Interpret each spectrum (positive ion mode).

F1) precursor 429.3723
91.058(76)|165.092(346) (C10H13O2+)|180.163(40)|253.309(39)|318.676(47)|359.028(93)|429.374(999) (C29H49O2+ (precursor))
Result: Tentative composition C29H49O2+. (p = 0.81). Eluted at 21.9 min.

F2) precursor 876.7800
184.073(252)|185.077(50)|264.269(999) (C18H34N+)|530.529(56)|858.770(559) (C58H100NO3+ (loss of H2O))
Result: Ion C58H102NO4+, likely [M+H]+ of C58H101NO4; structure open. (p = 0.81). Eluted at 21.9 min.
Chance of each structure for C58H101NO4 [M+H]+: CCC=CCC=CCC=CCC=CCC=CCC=CCCC(=O)OCC(NC(=O)CCCCCCCCCCCCCCCCC)C(O)C=CCCCCCCCCCCCCC (in silico) 0.16; not listed 0.84

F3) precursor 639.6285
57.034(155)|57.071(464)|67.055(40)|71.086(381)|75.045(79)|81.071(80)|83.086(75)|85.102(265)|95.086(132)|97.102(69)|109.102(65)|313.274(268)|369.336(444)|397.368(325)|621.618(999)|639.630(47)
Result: The ion is C41H83O4+. Eluted at 22.0 min.

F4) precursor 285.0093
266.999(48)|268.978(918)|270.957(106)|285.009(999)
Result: Likely inorganic or metal-containing ion. (p = 0.80). Eluted at 21.9 min.

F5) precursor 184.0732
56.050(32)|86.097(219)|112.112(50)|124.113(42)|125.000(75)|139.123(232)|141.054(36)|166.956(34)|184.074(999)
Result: The ion is C5H15NO4P+. Possibly formed in the source. Eluted at 21.9 min.

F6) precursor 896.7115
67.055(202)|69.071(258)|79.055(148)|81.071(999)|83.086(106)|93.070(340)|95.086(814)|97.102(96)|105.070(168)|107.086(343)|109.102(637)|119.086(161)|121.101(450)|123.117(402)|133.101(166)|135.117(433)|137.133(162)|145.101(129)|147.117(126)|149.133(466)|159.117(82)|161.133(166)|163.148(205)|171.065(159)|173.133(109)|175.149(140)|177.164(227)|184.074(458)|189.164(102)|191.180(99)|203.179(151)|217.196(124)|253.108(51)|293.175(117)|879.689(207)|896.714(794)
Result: Neutral losses: NH3 to 879.689. Small ions: 173.133 C13H17+, 163.148 C12H19+, 161.133 C12H17+, 149.133 C11H17+, 147.117 C11H15+, 145.101 C11H13+, 137.133 C10H17+, 135.117 C10H15+, 133.101 C10H13+, 123.117 C9H15+, 121.101 C9H13+, 119.086 C9H11+, 109.102 C8H13+, 107.086 C8H11+, 105.070 C8H9+, 97.102 C7H13+, 95.086 C7H11+, 93.070 C7H9+, 83.086 C6H11+, 81.071 C6H9+, 79.055 C6H7+, 69.071 C5H9+, 67.055 C5H7+. Eluted at 21.9 min.

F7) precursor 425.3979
55.019(21) (C3H3O+)|57.071(109) (C4H9+)|71.086(147) (C5H11+)|85.102(93) (C6H13+)|95.086(30) (C7H11+)|107.907(24)|117.152(23)|305.139(24)|334.214(27)|425.398(999) (C27H53O3+ (precursor))
Result: Tentative composition C27H53O3+. (p = 0.63). Eluted at 22.0 min.

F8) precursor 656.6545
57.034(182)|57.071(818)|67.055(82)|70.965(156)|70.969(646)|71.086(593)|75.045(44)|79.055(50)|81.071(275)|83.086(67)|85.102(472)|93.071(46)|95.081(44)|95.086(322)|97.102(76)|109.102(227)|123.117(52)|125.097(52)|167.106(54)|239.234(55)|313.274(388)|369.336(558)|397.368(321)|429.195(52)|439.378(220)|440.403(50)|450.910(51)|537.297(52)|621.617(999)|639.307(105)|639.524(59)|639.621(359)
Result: The ion is C41H86NO4+. Eluted at 22.0 min.

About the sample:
Source: Mus musculus
Instrument: Q Exactive
Extract: chloroform lipid extract, 3x diluted
Material: whole brain
Method: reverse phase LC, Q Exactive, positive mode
Genotype: wild type
Study: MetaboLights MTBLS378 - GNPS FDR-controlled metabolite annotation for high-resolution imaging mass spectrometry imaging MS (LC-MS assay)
Tags: GNPS Metabolomics MetaboLights
MassIVE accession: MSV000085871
